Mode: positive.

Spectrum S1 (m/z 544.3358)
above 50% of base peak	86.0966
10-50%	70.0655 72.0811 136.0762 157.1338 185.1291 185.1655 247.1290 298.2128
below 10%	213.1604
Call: Ion formula probably C25H46N5O8+. (p = 0.69). It comes off at 2.2 min.

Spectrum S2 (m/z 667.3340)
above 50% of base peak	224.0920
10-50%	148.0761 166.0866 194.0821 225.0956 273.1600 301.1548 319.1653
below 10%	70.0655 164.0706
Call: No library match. Formula: undetermined. Low-mass fragments fit 70.0655 C4H8N+. It comes off at 2.9 min.

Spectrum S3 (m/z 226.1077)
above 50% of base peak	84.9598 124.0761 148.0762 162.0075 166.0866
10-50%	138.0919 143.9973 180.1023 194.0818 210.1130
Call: Likely formula C11H15NO4 ([M+H]+, ion C11H16NO4+). (p = 0.76). It comes off at 2.4 min.

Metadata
Source: Mus musculus
Instrument: Q Exactive
Preparation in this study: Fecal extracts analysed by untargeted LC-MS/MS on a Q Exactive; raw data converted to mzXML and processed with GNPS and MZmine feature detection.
Sample metadata: material: feces
Data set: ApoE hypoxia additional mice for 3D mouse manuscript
Tags: bile acids, murine
